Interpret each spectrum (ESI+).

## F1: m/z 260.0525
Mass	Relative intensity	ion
60.0813	4.5	C3H10N+
70.0654	14.6	C4H8N+
72.0811	22.9	C4H10N+
81.0336	5.3	C5H5O+
84.0445	8.1	C4H6NO+
84.0809	61.1	C5H10N+
85.0841	3.5
86.0602	5.5	C4H8NO+
86.0965	36.7	C5H12N+
87.0554	4.9
97.0283	3.7	C5H5O2+
100.0756	7.6	C5H10NO+
104.1069	3.7	C5H14NO+
114.0662	39.2
114.0911	3.7	C6H12NO+
116.0706	7.4
122.0596	4.4	C7H8NO+
127.0498	4.8
128.0710	3.4	C6H10NO2+
129.1021	20.8
130.0497	5.2	C5H8NO3+
130.0863	28.6	C6H12NO2+
132.0651	9.9	C5H10NO3+
143.0312	4.2
144.0765	4.1
144.1020	8.3
147.1128	30.2
148.0602	4.9	C5H10NO4+
194.0452	5.4
195.1123	5.1
211.0710	5.8
213.1232	16.8
215.1388	3.8
242.0989	3.9
243.0966	3.5
260.0521	100.0	C8H15KNO6+ (precursor)
Assignment: [M+K]+ of C8H15NO6; a weak lead is N-acetylglucosamine, CC(=O)NC1C(O)OC(CO)C(O)C1O or something close to it. This ion alone may not settle the call. Eluted at 17 s.

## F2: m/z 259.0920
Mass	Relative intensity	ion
70.0654	45.3	C4H8N+
72.0811	36.3	C4H10N+
81.0336	14.6	C5H5O+
84.0445	21.4	C4H6NO+
84.0809	100.0	C5H10N+
86.0602	10.0	C4H8NO+
86.0965	36.5	C5H12N+
87.0554	17.4	C3H7N2O+
96.0444	8.3	C5H6NO+
97.0284	11.6	C5H5O2+
100.0756	10.7	C5H10NO+
104.1069	46.1
108.0443	8.8	C6H6NO+
112.0506	9.9
114.0662	59.3
116.0705	18.6
122.0600	9.9	C7H8NO+
126.1024	10.4
127.0500	15.2	C5H7N2O2+
129.1021	33.1	C6H13N2O+
130.0498	11.8	C5H8NO3+
130.0862	36.3	C6H12NO2+
132.0653	9.9	C5H10NO3+
144.0767	9.9
144.1018	10.4	C7H14NO2+
145.1336	12.4
147.1127	39.8
150.0551	8.1	C8H8NO2+
171.0628	23.0
194.0447	15.9	C9H8NO4+ (CH7NO2 lost)
195.1127	10.8
211.0711	22.2	C9H11N2O4+ (CH4O2 lost)
213.1232	42.0
217.0684	10.1
242.1005	11.2
259.0953	8.4	C10H15N2O6+ (precursor)
Assignment: Tentative composition C10H15N2O6+. Eluted at 18 s.

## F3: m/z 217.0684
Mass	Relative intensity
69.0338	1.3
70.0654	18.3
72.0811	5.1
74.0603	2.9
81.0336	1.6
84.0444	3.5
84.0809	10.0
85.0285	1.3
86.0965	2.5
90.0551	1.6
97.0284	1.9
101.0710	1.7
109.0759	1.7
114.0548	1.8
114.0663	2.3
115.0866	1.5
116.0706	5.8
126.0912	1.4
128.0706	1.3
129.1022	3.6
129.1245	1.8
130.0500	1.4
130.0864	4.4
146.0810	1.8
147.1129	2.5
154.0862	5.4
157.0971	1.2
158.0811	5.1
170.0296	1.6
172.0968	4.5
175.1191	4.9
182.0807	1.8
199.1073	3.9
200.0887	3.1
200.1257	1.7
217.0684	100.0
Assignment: Fragments with one fitting formula: 114.0548 C5H8NO2+, 109.0759 C6H9N2+, 101.0710 C4H9N2O+, 84.0444 C4H6NO+, 74.0603 C3H8NO+, 70.0654 C4H8N+. No confident formula. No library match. Eluted at 18 s.

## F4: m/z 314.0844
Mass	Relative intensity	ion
70.0655	11.4	C4H8N+
72.0811	4.6	C4H10N+
84.0445	5.0	C4H6NO+
84.0809	22.3	C5H10N+
88.0394	4.9	C3H6NO2+
90.0550	5.1	C3H8NO2+
102.0548	4.3	C4H8NO2+
104.1069	14.7	C5H14NO+
109.0760	5.0
110.0713	20.0
114.0662	8.7
116.0705	6.5	C5H10NO2+
129.1019	6.5
130.0863	9.7	C6H12NO2+
131.1178	4.8
132.0767	36.2
132.1129	5.3
134.0326	3.7
134.0447	4.5	C4H8NO4+
147.1126	4.0
152.0568	17.5
156.0766	8.0
168.0768	4.0
170.0925	7.0
184.0632	19.4
213.0010	16.1	C6H6NaO7+
224.0528	5.2	C8H11NNaO5+ (C3H6O3 lost)
225.1231	5.7
226.0687	6.6	C8H13NNaO5+ (C3H4O3 lost)
252.0839	4.0	C10H15NNaO5+ (CH2O3 lost)
277.0917	4.4	C11H17O8+ (NNa lost)
296.0724	40.6	C11H15NNaO7+ (H2O lost)
296.0988	3.7
297.0758	5.5
297.1088	4.6
314.0840	100.0	C11H17NNaO8+ (precursor)
Assignment: Tentative composition C11H17NNaO8+. This ion alone may not settle the call. Eluted at 19 s.

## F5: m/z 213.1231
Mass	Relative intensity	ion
61.0288	4.2	C2H5O2+
70.0654	100.0	C4H8N+
71.0687	4.7
73.0287	6.7	C3H5O2+
81.0336	12.6	C5H5O+
84.0445	4.5	C4H6NO+
84.0809	15.6	C5H10N+
85.0285	8.9	C4H5O2+
86.0964	4.7	C5H12N+
87.0441	5.1	C4H7O2+
91.0390	8.4	C3H7O3+
97.0284	5.0	C5H5O2+
108.0444	4.5	C6H6NO+
109.0760	17.1	C6H9N2+
110.0713	31.1
114.0661	5.4
116.0706	27.8	C5H10NO2+ (C5H7NO lost)
123.0916	41.0	C7H11N2+ (C3H6O3 lost)
124.0869	34.4
126.0549	9.0	C6H8NO2+ (C4H9NO lost)
153.0656	4.0	C7H9N2O2+ (C3H8O lost)
155.0814	22.6	C7H11N2O2+ (C3H6O lost)
156.0767	5.0
166.0976	16.7
168.0771	4.3
170.0925	15.0
195.0739	4.6
197.1040	4.1
213.1232	95.0	C10H17N2O3+ (precursor)
Assignment: Likely formula C10H16N2O3 ([M+H]+, ion C10H17N2O3+). This scan alone may not settle the call. Eluted at 19 s.

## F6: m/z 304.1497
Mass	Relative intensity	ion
70.0654	6.4	C4H8N+
84.0809	8.5	C5H10N+
86.0601	4.2	C4H8NO+
98.0600	7.6	C5H8NO+
102.0548	4.0	C4H8NO2+
114.0549	28.9	C5H8NO2+ from *CN1CCC1C(=O)O
116.0706	5.7	C5H10NO2+ from *CN1CCC1C(=O)O
141.1021	9.3	C7H13N2O+
142.0863	6.3	C7H12NO2+
157.0971	5.7	C7H13N2O2+
185.0920	100.0	C8H13N2O3+
186.0759	8.7	C8H12NO4+ from *C(CCN1CCC1C(=O)O)C(=O)O
186.0951	9.5
191.0811	4.4	C10H11N2O2+
196.1080	4.7	C9H14N3O2+
227.1026	7.7	C10H15N2O4+ (C2H7NO2 lost)
240.1343	4.5	C11H18N3O3+ (CH2O2 + H2O lost)
244.1734	8.1
286.1392	39.5	C12H20N3O5+ (H2O lost)
287.1218	4.2	C12H19N2O6+ (NH3 lost)
304.1516	8.8	C12H22N3O6+ (precursor)
Assignment: [M+H]+ of C12H21N3O6, probably Nicotianamine, NC(CCNC(CCN1CCC1C(=O)O)C(=O)O)C(=O)O. Likely class: Carboxylic acids and derivatives. Eluted at 19 s.
Chance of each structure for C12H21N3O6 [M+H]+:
Nicotianamine, NC(CCNC(CCN1CCC1C(=O)O)C(=O)O)C(=O)O: 73%
something else: 27%

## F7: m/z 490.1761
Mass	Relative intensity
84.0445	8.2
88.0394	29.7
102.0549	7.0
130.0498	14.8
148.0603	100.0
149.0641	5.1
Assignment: Probably not a sample metabolite as such: magnesium adduct ion, MgC17H30N4O11+. Eluted at 20 s.

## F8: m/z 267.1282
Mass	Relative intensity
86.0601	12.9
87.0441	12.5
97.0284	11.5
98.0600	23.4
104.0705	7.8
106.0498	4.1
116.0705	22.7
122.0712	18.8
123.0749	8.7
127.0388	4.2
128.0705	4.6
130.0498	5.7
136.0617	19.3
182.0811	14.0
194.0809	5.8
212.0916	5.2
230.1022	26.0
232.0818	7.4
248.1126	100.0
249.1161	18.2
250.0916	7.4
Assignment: Fragments with one fitting formula: 130.0498 C5H8NO3+, 104.0705 C4H10NO2+, 86.0601 C4H8NO+. Tentative formulas, best first: C8H19N4O6+ (score 0.22, explains 76%). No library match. Eluted at 20 s.

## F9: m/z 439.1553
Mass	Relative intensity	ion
81.0336	4.9	C5H5O+
84.0445	12.2	C4H6NO+
84.0809	6.0	C5H10N+
88.0394	38.0	C3H6NO2+
97.0285	8.2	C5H5O2+
102.0550	6.1	C4H8NO2+
110.0712	4.3
130.0499	26.0	C5H8NO3+
147.0764	4.6	C5H11N2O3+
148.0604	100.0	C5H10NO4+
149.0640	5.1
182.0638	5.1
212.0739	4.6
226.0711	6.0	C10H12NO5+
238.0708	10.4	C11H12NO5+
256.0811	6.1	C11H14NO6+
274.0917	15.4	C11H16NO7+
355.1134	4.3	C15H19N2O8+ (CH8O4 lost)
356.1275	10.2
386.1382	8.5
404.1513	4.1
Assignment: Tentative composition C16H27N2O12+. Eluted at 21 s.

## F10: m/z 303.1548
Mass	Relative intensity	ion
70.0654	17.6	C4H8N+
71.0494	19.0	C4H7O+
72.0810	19.0	C4H10N+
84.0444	10.1	C4H6NO+
84.0809	100.0	C5H10N+
86.0600	7.0	C4H8NO+
86.0965	6.4	C5H12N+
98.0600	45.9	C5H8NO+
99.0440	23.5	C5H7O2+
102.0549	6.4	C4H8NO2+
114.0549	23.0	C5H8NO2+
116.0706	40.4	C5H10NO2+
129.1022	11.4	C6H13N2O+
130.0497	10.3	C5H8NO3+
130.0862	25.7	C6H12NO2+
141.1021	7.9	C7H13N2O+
142.0862	8.5	C7H12NO2+
143.1179	11.4	C7H15N2O+
147.1127	20.3	C6H15N2O2+
157.0973	7.6	C7H13N2O2+
171.0761	7.5	C7H11N2O3+
176.0705	12.1	C10H10NO2+
185.0920	86.4	C8H13N2O3+
188.0915	10.3	C8H14NO4+
194.0810	10.1	C10H12NO3+
218.0812	8.7	C12H12NO3+ (CH11NO3 lost)
221.0919	6.8	C11H13N2O3+ (C2H10O3 lost)
235.1076	14.6	C12H15N2O3+ (CH8O3 lost)
239.1023	9.9	C11H15N2O4+ (C2H8O2 lost)
240.0862	13.1	C11H14NO5+ (C2H9NO lost)
243.1701	34.4
244.1735	6.3
250.1072	9.0	C13H16NO4+ (2 H2O + NH3 lost)
257.1129	23.9	C11H17N2O5+ (C2H6O lost)
286.1393	36.3
303.1544	69.3	C13H23N2O6+ (precursor)
Assignment: Tentative composition C13H23N2O6+. This spectrum alone may not be enough to confirm it. Eluted at 21 s.

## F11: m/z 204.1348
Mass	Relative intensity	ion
57.0452	3.1	C2H5N2+
60.0448	15.1	C2H6NO+
70.0654	3.9	C4H8N+
71.0494	9.9	C4H7O+
71.0606	7.3	C3H7N2+
72.0810	7.4	C4H10N+
84.0445	7.1	C4H6NO+
84.0808	17.1	C5H10N+
86.0965	2.1	C5H12N+
87.0441	2.8	C4H7O2+
88.0758	2.0	C4H10NO+
88.0870	2.3	C3H10N3+
96.0443	1.8	C5H6NO+
97.0284	1.8	C5H5O2+
98.0600	2.2	C5H8NO+
100.0756	3.6	C5H10NO+
102.0549	3.7	C4H8NO2+
116.0706	3.2	C5H10NO2+ (C3H8N2O lost)
117.0545	2.8	C5H9O3+ (C3H9N3 lost)
118.0861	7.9	C5H12NO2+ (C3H6N2O lost)
120.0807	8.6
126.0548	9.0	C6H8NO2+ (C2H10N2O lost)
129.1021	12.5	C6H13N2O+ (C2H5NO2 lost)
130.0498	3.4	C5H8NO3+ (C3H10N2 lost)
130.0862	7.0	C6H12NO2+ (C2H6N2O lost)
134.0811	15.1	C5H12NO3+ (C3H6N2 lost)
138.0549	7.2
144.0655	6.1	C6H10NO3+ (C2H8N2 lost)
146.0446	2.4
147.1127	4.2	C6H15N2O2+ (C2H3NO lost)
158.0815	1.7	C7H12NO3+ (CH6N2 lost)
158.1288	37.4	C7H16N3O+ (CH2O2 lost)
159.1128	5.8	C7H15N2O2+ (CH3NO lost)
159.1323	2.9
186.0760	2.4
204.1345	100.0	C8H18N3O3+ (precursor)
Assignment: Likely formula C8H17N3O3 ([M+H]+, ion C8H18N3O3+). Eluted at 22 s.
Chance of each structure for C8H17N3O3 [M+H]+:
CN=C(NC)NCCCC(O)C(=O)O (in silico): 15%
something else: 85%

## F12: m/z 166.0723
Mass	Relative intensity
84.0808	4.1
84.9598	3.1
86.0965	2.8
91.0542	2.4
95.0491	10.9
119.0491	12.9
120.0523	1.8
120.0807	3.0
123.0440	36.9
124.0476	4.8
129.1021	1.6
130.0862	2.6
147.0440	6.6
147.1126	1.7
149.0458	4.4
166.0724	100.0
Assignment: Tentative composition C6H8N5O+. Eluted at 22 s.

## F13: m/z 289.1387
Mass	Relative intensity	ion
61.0288	3.1	C2H5O2+
70.0654	13.7	C4H8N+
72.0811	14.9	C4H10N+
84.0445	2.9	C4H6NO+
84.0809	6.8	C5H10N+
86.0965	8.4	C5H12N+
87.0554	3.7	C3H7N2O+
88.0393	7.7	C3H6NO2+
100.0756	3.0	C5H10NO+
111.0440	6.4	C6H7O2+
116.0705	23.5	C5H10NO2+
127.0502	2.6	C5H7N2O2+
128.0706	4.1	C6H10NO2+
129.1021	8.6	C6H13N2O+
133.0607	2.9	C4H9N2O3+
133.0760	3.8	C8H9N2+
143.1178	6.1	C7H15N2O+
147.0916	3.7	C9H11N2+
163.0865	6.2	C9H11N2O+
173.0921	4.1	C7H13N2O3+
173.1284	4.2	C8H17N2O2+
175.0866	16.0	C10H11N2O+
175.1189	10.0
181.0970	4.2	C9H13N2O2+
189.1021	8.7	C11H13N2O+
193.0971	6.9	C10H13N2O2+ (C2H8O4 lost)
205.0971	3.9	C11H13N2O2+ (CH8O4 lost)
211.1076	5.8	C10H15N2O3+ (C2H6O3 lost)
217.0973	17.3	C12H13N2O2+ (H8O4 lost)
218.1006	2.6
235.1077	10.3	C12H15N2O3+ (3 H2O lost)
242.0596	4.5
253.1180	9.9	C12H17N2O4+ (2 H2O lost)
271.1285	23.6	C12H19N2O5+ (H2O lost)
272.1120	2.9	C12H18NO6+ (NH3 lost)
289.1388	100.0	C12H21N2O6+ (precursor)
Assignment: Tentative composition C12H21N2O6+. Likely class: Diazines. This scan alone may not settle the call. Eluted at 22 s.

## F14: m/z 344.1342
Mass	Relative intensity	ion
69.0338	7.9	C4H5O+
70.0654	14.2	C4H8N+
72.0811	6.0	C4H10N+
84.0445	7.2	C4H6NO+
84.0809	10.0	C5H10N+
85.0285	7.8	C4H5O2+
86.0601	5.8	C4H8NO+
86.0965	6.9	C5H12N+
97.0284	14.9	C5H5O2+
107.0490	9.7	C7H7O+
116.0706	11.9	C5H10NO2+
119.0491	7.9	C8H7O+
121.0647	17.5	C8H9O+
123.0441	16.3	C7H7O2+
127.0389	14.9	C6H7O3+
130.0498	21.3	C5H8NO3+
136.0757	35.1	C8H10NO+
143.0578	6.4
143.1179	7.3
144.0656	14.9	C6H10NO3+
147.0440	12.2	C9H7O2+
148.0756	38.2	C9H10NO+
162.0763	6.4	C6H12NO4+
165.0546	44.3	C9H9O3+
175.1190	9.2
182.0811	40.6	C9H12NO3+
194.0811	23.1	C10H12NO3+
260.0914	7.2	C14H14NO4+ (CH8O4 lost)
262.1068	5.8	C14H16NO4+ (CH6O4 lost)
280.1174	51.3	C14H18NO5+ (CH2O2 + H2O lost)
281.1207	8.5
298.1277	6.6	C14H20NO6+ (CH2O2 lost)
308.1121	62.8	C15H18NO6+ (2 H2O lost)
309.1152	11.1
326.1230	100.0	C15H20NO7+ (H2O lost)
327.1261	21.1
Assignment: Likely N-Fructosyl tyrosine, O=C(O)C(Cc1ccc(O)cc1)NCC1(O)OC(CO)C(O)C1O or a close isomer (C15H21NO8, [M+H]+). Likely class: Carboxylic acids and derivatives. Eluted at 23 s.
Chance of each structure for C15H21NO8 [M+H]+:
N-(1-deoxy-fructopyranos-1-yl)-tyrosine betaine, O=C(O)C(Cc1ccc(O)cc1)NCC1(O)OCC(O)C(O)C1O: 18%
N-Fructosyl tyrosine, O=C(O)C(Cc1ccc(O)cc1)NCC1(O)OC(CO)C(O)C1O: 17%
O=C(O)C(Cc1ccc(O)cc1)NCC(=O)C(O)C(O)C(O)CO: 3%
something else: 62%

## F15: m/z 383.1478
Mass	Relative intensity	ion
56.0500	14.1	C3H6N+
61.0111	12.1	C2H5S+
75.0266	6.8	C3H7S+
81.0336	29.7	C5H5O+
85.0286	7.0	C4H5O2+
86.0965	31.2	C5H12N+
104.0528	64.5	C4H10NS+
110.0713	19.6
111.0441	7.6	C6H7O2+
121.0648	8.1	C8H9O+
132.1019	24.4	C6H14NO2+
134.0601	7.4	C8H8NO+
136.0757	8.6	C8H10NO+
156.0653	14.3	C7H10NO3+
156.0770	11.3
164.0707	15.7	C9H10NO2+
168.0656	40.0	C8H10NO3+
182.0636	40.5	C9H12NOS+
198.0759	10.5	C9H12NO4+
200.0913	8.3	C9H14NO4+
212.0739	30.6
216.0867	24.4	C9H14NO5+
221.0954	24.2	C8H17N2O3S+
230.0846	13.8	C10H16NO3S+
233.0943	9.0	C9H17N2O3S+
238.1074	10.4	C12H16NO4+
248.0947	13.5	C10H18NO4S+
298.1470	14.3
299.1051	100.0	C13H19N2O4S+ (CH8O4 lost)
300.1083	17.2
311.1047	9.3	C14H19N2O4S+ (H8O4 lost)
329.1162	32.4	C14H21N2O5S+ (3 H2O lost)
347.1273	60.8	C14H23N2O6S+ (2 H2O lost)
348.1309	11.0
365.1382	18.8	C14H25N2O7S+ (H2O lost)
383.1463	7.1	C14H27N2O8S+ (precursor)
Assignment: Likely formula C14H26N2O8S ([M+H]+, ion C14H27N2O8S+). Likely class: Carboxylic acids and derivatives. Eluted at 23 s.
Chance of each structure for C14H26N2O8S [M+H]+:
CSCCC(NCC(=O)C(O)C(O)C(O)CO)C(=O)NC(C)C(=O)O (in silico): 15%
something else: 85%

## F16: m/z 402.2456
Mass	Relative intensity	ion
60.0561	11.1
70.0654	100.0	C4H8N+
72.0811	12.7	C4H10N+
84.0444	19.2	C4H6NO+
84.0809	22.3	C5H10N+
86.0601	8.1	C4H8NO+
86.0965	61.3	C5H12N+
88.0393	11.2	C3H6NO2+
97.0284	44.1	C5H5O2+
110.0712	11.8	C5H8N3+
112.0869	9.4	C5H10N3+
114.0661	12.3	C4H8N3O+
116.0706	48.1	C5H10NO2+
121.0647	17.9	C8H9O+
123.0552	21.2	C6H7N2O+
129.1019	10.4	C6H13N2O+
130.0499	12.9	C5H8NO3+
130.0861	10.0	C6H12NO2+
132.0656	10.4	C5H10NO3+
132.1019	29.0	C6H14NO2+
136.0758	8.7	C8H10NO+
137.0459	13.1	C5H5N4O+
158.0925	15.1	C6H12N3O2+
173.0558	11.3
173.0920	10.3	C7H13N2O3+
175.1190	68.1	C6H15N4O2+
183.1126	8.9	C9H15N2O2+
192.0653	10.5	C10H10NO3+
200.1392	25.4	C9H18N3O2+
201.1230	10.8	C9H17N2O3+
224.1035	10.5	C10H14N3O3+
229.1181	25.1	C10H17N2O4+
259.0920	15.9	C8H13N5O5+•
288.2026	24.6	C12H26N5O3+
385.2187	8.0	C16H29N6O5+ (NH3 lost)
402.2457	77.9	C16H32N7O5+ (precursor)
Assignment: Likely formula C16H31N7O5 ([M+H]+, ion C16H32N7O5+). Likely class: Polypeptides. This scan alone may not settle the call. Eluted at 23 s.
Chance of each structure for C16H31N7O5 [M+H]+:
Asn-Leu-Arg, CC(C)CC(NC(=O)C(N)CC(N)=O)C(=O)NC(CCCN=C(N)N)C(=O)O: 8%
asparagylisoleucylarginine, CCC(C)C(NC(=O)C(N)CC(N)=O)C(=O)NC(CCCN=C(N)N)C(=O)O: 5%
something else: 87%

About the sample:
Organism or sample type: Mus musculus
Instrument: Q Exactive
Preparation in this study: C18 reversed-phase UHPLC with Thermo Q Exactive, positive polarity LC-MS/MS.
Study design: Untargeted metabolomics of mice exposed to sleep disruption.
Strain: C57BL/6N
Treatment: sleep disruption (group not specified)
Method: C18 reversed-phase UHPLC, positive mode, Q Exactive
Project: ONR MouseStudy
Repository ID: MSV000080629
